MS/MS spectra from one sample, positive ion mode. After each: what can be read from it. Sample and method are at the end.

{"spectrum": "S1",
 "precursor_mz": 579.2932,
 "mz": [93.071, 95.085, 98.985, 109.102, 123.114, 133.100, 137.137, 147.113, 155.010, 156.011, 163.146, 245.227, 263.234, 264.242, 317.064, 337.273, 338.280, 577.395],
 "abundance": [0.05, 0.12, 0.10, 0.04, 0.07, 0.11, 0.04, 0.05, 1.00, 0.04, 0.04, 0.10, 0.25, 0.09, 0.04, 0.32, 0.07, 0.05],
 "ion": ["", "C7H11+", "", "C8H13+", "", "C10H13+", "", "", "C3H8O5P+", "", "", "C18H29+", "", "", "", "C21H37O3+", "", ""]}
Assignment: Tentative composition C27H48O11P+. Confidence 0.80. Retention time: 6.6 min.

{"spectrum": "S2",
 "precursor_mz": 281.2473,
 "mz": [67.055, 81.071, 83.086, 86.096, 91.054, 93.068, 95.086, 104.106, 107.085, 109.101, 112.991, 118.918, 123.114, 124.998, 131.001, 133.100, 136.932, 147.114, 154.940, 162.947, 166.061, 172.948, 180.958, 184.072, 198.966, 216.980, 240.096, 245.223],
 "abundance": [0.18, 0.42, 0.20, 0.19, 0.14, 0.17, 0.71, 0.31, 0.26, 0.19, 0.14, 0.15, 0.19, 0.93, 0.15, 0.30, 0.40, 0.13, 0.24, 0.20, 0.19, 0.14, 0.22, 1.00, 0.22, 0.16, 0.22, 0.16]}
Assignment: Fragments with one fitting formula: 109.101 C8H13+, 107.085 C8H11+, 95.086 C7H11+, 83.086 C6H11+, 81.071 C6H9+. Retention time: 6.7 min.

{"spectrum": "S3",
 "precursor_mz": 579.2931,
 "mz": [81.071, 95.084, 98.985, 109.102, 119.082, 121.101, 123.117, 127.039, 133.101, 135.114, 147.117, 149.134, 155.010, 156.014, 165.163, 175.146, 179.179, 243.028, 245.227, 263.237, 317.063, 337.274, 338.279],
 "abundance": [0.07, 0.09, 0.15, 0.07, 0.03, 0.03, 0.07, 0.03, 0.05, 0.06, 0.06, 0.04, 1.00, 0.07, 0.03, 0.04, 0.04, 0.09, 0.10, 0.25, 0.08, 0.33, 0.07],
 "ion": ["", "", "H4O4P+", "", "", "", "C9H15+", "", "C10H13+", "", "C11H15+", "", "C3H8O5P+", "", "", "", "", "C13H7O5+", "C18H29+", "C18H31O+", "C9H18O10P+", "C21H37O3+", ""]}
Assignment: Tentative composition C27H48O11P+. Class: Glycerophospholipids. Confidence 0.81. Retention time: 6.5 min.

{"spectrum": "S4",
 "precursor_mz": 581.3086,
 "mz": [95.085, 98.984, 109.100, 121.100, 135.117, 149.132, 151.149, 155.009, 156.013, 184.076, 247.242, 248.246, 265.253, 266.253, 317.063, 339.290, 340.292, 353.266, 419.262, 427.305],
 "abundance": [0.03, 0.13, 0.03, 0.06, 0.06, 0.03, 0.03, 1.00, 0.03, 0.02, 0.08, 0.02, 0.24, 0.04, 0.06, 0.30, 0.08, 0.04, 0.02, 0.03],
 "ion": ["", "H4O4P+", "", "C9H13+", "C10H15+", "", "", "C3H8O5P+", "", "", "C18H31+", "", "C18H33O+", "", "C9H18O10P+", "C21H39O3+", "", "", "", ""]}
Assignment: Tentatively the lipid LPI 18:1 (C27H51O12P, [M+H-H2O]+). Confidence 0.54. Retention time: 6.9 min.

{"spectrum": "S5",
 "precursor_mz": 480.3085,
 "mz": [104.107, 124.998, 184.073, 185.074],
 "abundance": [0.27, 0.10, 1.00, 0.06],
 "ion": ["C5H14NO+", "", "C5H15NO4P+", ""]}
Assignment: Likely the lipid LPC 15:1 or its isomer PC O-15:1 (C23H46NO7P, [M+H]+). Confidence 0.78. Retention time: 5.1 min.

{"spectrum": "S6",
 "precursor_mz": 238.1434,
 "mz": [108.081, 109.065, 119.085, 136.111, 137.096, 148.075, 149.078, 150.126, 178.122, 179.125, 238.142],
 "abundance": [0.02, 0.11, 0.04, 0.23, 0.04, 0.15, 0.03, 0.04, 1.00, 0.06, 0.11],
 "ion": ["", "C7H9O+", "C9H11+", "C9H14N+", "C9H13O+", "C9H10NO+ (C4H10O2 lost)", "", "", "C11H16NO+ (C2H4O2 lost)", "", "C13H20NO3+ precursor"]}
Assignment: Ion C13H20NO3+, likely [M+H]+ of C13H19NO3; structure open. Confidence 0.86. Retention time: 5.4 min.

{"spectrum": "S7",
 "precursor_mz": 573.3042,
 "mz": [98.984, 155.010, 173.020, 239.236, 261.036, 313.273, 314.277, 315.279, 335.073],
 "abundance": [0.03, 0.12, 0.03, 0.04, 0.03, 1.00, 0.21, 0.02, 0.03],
 "ion": ["", "C3H8O5P+", "", "", "", "C19H37O3+", "", "", ""]}
Assignment: Likely the lipid LPI 16:0 (C25H49O12P, [M+H]+). Confidence 0.90. Retention time: 6.7 min.

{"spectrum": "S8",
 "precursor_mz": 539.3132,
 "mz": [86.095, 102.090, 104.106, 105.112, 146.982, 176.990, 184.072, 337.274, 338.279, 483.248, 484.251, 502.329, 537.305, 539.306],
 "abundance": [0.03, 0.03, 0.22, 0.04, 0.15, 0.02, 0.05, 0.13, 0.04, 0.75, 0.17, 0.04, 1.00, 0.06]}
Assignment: Precursor loses C4H8 to 483.248. Fragments with one fitting formula: 104.106 C5H14NO+. Often a marker: 104.106 (choline); isomers are possible. Retention time: 6.9 min.

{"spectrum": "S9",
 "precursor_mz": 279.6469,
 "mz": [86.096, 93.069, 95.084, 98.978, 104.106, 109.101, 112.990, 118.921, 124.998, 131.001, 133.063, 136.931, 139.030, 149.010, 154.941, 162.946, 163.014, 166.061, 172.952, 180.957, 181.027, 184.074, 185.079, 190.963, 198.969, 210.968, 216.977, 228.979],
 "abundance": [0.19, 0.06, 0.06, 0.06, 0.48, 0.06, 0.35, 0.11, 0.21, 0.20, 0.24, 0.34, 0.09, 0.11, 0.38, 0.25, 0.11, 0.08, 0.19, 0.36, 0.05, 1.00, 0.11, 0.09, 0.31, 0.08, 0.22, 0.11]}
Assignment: No annotation. Retention time: 6.9 min.

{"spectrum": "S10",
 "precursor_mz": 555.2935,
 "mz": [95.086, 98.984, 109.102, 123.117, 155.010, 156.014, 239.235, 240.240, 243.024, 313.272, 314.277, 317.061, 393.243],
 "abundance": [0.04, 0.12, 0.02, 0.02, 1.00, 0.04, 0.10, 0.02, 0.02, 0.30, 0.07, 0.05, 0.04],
 "ion": ["", "H4O4P+", "", "", "C3H8O5P+", "", "", "", "", "C19H37O3+", "", "", ""]}
Assignment: Likely the lipid LPI 16:0 (C25H49O12P, [M+H-H2O]+). Confidence 0.74. Retention time: 6.7 min.

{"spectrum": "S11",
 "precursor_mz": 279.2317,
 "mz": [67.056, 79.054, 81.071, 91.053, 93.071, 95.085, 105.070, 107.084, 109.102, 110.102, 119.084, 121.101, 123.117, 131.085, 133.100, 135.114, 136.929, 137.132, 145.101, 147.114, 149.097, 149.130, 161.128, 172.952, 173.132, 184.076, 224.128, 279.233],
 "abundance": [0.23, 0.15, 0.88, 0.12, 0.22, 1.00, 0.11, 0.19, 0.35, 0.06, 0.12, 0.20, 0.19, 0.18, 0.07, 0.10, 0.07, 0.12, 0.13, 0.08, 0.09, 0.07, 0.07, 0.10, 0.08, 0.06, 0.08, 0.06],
 "ion": ["", "C6H7+", "C6H9+", "", "", "C7H11+", "C8H9+", "C8H11+", "", "", "C9H11+", "C9H13+", "C9H15+", "C10H11+", "", "", "", "C10H17+", "C11H13+", "", "C10H13O+", "", "", "", "", "", "", "C18H31O2+ precursor"]}
Assignment: Composition C18H31O2+; not identified further. Class: Fatty Acyls. A better scan would help confirm this. Confidence 0.98. Retention time: 7.0 min.

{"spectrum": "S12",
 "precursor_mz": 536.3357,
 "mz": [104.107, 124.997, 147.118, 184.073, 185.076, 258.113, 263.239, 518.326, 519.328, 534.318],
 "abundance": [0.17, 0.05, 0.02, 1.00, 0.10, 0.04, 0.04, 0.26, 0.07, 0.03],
 "ion": ["C5H14NO+", "", "", "C5H15NO4P+", "", "C15H16NO3+", "", "C26H49NO7P+ (H2O lost)", "", ""]}
Assignment: Ion C26H51NO8P+, likely [M+H]+ of C26H50NO8P; structure open. Class: Glycerophospholipids. Confidence 0.79. Retention time: 5.8 min.

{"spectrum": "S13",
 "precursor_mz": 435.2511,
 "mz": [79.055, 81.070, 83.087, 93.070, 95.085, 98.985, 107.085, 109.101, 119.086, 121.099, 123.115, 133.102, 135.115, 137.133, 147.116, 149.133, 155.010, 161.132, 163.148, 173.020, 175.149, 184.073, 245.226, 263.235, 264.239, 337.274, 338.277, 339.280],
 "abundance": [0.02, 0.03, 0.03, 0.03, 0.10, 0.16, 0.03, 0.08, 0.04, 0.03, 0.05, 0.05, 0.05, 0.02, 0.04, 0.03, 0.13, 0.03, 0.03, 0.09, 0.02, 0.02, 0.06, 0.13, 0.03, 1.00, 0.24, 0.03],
 "ion": ["", "", "", "", "C7H11+", "H4O4P+", "", "C8H13+", "C9H11+", "", "", "C10H13+", "", "", "", "", "C3H8O5P+", "", "", "C3H10O6P+", "", "", "C18H29+", "C18H31O+", "", "C21H37O3+ (H3PO4 lost)", "", ""]}
Assignment: Tentatively the lipid LPA 18:2 (C21H39O7P, [M+H]+). Confidence 0.58. Retention time: 7.0 min.

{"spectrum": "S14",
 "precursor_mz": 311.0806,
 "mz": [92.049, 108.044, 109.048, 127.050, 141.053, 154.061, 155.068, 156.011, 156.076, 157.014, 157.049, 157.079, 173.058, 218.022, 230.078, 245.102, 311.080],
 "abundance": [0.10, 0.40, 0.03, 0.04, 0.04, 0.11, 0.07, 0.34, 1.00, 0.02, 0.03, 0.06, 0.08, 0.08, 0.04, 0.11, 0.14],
 "ion": ["C6H6N+ (piece *c1ccc(N)cc1)", "C6H6NO+", "", "", "", "C6H8N3O2+ (piece *Nc1cc(OC)nc(OC)n1)", "", "C6H6NO2S+ (piece *S(=O)(=O)c1ccc(N)cc1)", "C6H10N3O2+ (piece *Nc1cc(OC)nc(OC)n1)", "", "", "", "", "C6H8N3O4S+ (piece *S(=O)(=O)Nc1cc(OC)nc(OC)n1)", "", "C12H13N4O2+ (H2O2S lost)", "C12H15N4O4S+ precursor"]}
Assignment: Likely Sulfadimethoxine, COc1cc(NS(=O)(=O)c2ccc(N)cc2)nc(OC)n1 (C12H14N4O4S, [M+H]+). Class: Benzene and substituted derivatives. Confidence 0.79. Retention time: 4.4 min.
Candidates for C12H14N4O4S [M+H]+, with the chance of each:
  Sulfadimethoxine, COc1cc(NS(=O)(=O)c2ccc(N)cc2)nc(OC)n1 0.79
  sulphamoprine, COc1cc(OC)nc(NS(=O)(=O)c2ccc(N)cc2)n1 0.09
  Sulfadoxine, COc1ncnc(NS(=O)(=O)c2ccc(N)cc2)c1OC 0.05
  not listed 0.07

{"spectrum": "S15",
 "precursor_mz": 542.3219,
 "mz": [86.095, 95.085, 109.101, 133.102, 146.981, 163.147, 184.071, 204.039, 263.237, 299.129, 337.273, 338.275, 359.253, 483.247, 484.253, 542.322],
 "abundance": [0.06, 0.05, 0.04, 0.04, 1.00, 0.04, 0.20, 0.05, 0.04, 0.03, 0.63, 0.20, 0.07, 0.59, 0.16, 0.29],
 "ion": ["C5H12N+", "C7H11+", "", "C10H13+", "C2H5NaO4P+", "", "", "C5H12NNaO4P+", "", "", "C21H37O3+", "", "C21H36NaO3+", "C23H41NaO7P+ (C3H9N lost)", "", "C26H50NNaO7P+ precursor"]}
Assignment: Ion C26H50NNaO7P+, likely [M+Na]+ of C26H50NO7P; structure open. Class: Glycerophospholipids. Confidence 0.99. Retention time: 6.8 min.

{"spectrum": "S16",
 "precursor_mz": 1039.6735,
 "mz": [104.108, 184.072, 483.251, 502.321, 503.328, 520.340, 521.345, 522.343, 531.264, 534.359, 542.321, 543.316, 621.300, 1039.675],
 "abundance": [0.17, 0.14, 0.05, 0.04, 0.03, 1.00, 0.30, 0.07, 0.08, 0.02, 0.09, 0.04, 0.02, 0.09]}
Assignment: Tentative composition C52H101N2O14P2+. Much of the strong signal is not assigned to this ion. Retention time: 6.9 min.

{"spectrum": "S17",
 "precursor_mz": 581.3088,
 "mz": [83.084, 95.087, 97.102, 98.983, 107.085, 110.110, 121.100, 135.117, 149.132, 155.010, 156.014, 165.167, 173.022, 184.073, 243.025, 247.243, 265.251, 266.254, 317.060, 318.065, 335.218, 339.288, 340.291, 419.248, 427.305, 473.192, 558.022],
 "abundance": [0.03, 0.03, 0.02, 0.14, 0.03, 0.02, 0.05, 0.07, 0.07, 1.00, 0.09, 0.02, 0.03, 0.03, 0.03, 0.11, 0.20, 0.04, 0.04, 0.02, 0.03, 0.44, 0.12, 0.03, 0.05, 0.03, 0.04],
 "ion": ["", "", "", "H4O4P+", "", "", "", "C10H15+", "C11H17+", "C3H8O5P+", "", "", "", "", "", "", "C18H33O+", "", "", "", "", "C21H39O3+", "", "", "C24H43O6+", "", ""]}
Assignment: Tentatively the lipid LPI 18:1 (C27H51O12P, [M+H-H2O]+). Confidence 0.53. Retention time: 6.8 min.

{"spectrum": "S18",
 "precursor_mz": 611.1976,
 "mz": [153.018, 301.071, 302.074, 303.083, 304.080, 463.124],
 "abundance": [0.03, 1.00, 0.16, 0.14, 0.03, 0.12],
 "ion": ["", "C16H13O6+", "", "", "", "C22H23O11+"]}
Assignment: [M+H]+ of C28H34O15; probably Hesperidin, COc1ccc(C2CC(=O)c3c(O)cc(OC4OC(COC5OC(C)C(O)C(O)C5O)C(O)C(O)C4O)cc3O2)cc1O or a near isomer. Confidence 0.86. Retention time: 4.1 min.
Candidates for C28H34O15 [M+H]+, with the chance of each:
  Hesperidin, COc1ccc(C2CC(=O)c3c(O)cc(OC4OC(COC5OC(C)C(O)C(O)C5O)C(O)C(O)C4O)cc3O2)cc1O 0.42
  Neohesperidin, COc1ccc(C2CC(=O)c3c(O)cc(OC4OC(CO)C(O)C(O)C4OC4OC(C)C(O)C(O)C4O)cc3O2)cc1O 0.11
  not listed 0.47

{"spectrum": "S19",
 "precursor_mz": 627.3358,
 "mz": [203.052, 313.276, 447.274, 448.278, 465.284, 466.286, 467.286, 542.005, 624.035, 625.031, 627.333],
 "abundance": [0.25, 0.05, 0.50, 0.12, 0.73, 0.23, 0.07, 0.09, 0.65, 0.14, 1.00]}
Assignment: Ion C30H52NaO12+, likely [M+Na]+ of C30H52O12; structure open. Retention time: 7.0 min.

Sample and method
Source given for the study: food metagenome
Mass spectrometer: maXis
Study design: A test dataset of diverse food samples (plant, meat, dairy, fish, processed foods) analysed by untargeted LC-MS/MS for a food ontology and metabolomics workshop. Each run is a different food item; no experimental intervention is designed.
Preparation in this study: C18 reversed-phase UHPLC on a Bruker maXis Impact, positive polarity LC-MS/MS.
Material: pistachio baklava
Setting: food
Method: maXis Impact C18 RP-UHPLC positive mode
Dataset: GFOP CMI workshop test data
Tags: CMI workshop
